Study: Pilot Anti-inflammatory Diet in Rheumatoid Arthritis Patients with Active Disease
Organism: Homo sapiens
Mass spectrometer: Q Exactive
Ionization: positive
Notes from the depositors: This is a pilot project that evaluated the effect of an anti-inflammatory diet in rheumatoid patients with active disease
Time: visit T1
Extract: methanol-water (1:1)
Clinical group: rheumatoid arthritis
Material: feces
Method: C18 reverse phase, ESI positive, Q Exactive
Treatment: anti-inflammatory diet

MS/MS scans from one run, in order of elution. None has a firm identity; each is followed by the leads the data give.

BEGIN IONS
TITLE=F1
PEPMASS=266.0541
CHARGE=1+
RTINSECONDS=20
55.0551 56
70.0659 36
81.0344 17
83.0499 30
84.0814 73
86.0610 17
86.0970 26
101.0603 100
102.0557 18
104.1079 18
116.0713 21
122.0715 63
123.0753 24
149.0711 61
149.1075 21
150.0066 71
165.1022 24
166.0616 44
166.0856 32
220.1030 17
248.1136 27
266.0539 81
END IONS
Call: By mass alone: 122.0715 C6H8N3+, 116.0713 C5H10NO2+, 102.0557 C4H8NO2+, 101.0603 C5H9O2+, 86.0970 C5H12N+, 84.0814 C5H10N+, 83.0499 C5H7O+, 70.0659 C4H8N+. No confident formula. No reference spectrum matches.

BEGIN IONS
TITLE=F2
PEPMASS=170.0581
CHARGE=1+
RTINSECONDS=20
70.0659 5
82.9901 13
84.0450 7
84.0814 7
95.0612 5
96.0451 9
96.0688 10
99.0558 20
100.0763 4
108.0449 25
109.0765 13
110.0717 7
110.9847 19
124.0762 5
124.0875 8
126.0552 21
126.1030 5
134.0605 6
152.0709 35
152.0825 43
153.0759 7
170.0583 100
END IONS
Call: Mass differences fit C3H9N to 110.9847. By mass alone: 126.0552 C6H8NO2+, 110.0717 C5H8N3+, 108.0449 C6H6NO+, 99.0558 C4H7N2O+, 96.0451 C5H6NO+, 95.0612 C5H7N2+, 84.0450 C4H6NO+, 70.0659 C4H8N+. No confident formula. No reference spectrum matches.

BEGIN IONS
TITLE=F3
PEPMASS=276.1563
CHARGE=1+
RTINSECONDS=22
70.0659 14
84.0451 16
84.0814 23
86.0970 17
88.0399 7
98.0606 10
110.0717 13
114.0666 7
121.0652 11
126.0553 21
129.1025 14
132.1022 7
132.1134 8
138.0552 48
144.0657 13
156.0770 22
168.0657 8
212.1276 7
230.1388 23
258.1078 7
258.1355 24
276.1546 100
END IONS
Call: By mass alone: 168.0657 C8H10NO3+, 156.0770 C6H10N3O2+, 144.0657 C6H10NO3+, 138.0552 C7H8NO2+, 132.1134 C5H14N3O+, 132.1022 C6H14NO2+, 129.1025 C6H13N2O+, 126.0553 C6H8NO2+, 121.0652 C8H9O+, 114.0666 C4H8N3O+, 110.0717 C5H8N3+, 98.0606 C5H8NO+, 88.0399 C3H6NO2+, 86.0970 C5H12N+, 84.0814 C5H10N+, 84.0451 C4H6NO+, 70.0659 C4H8N+. No confident formula. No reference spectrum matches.
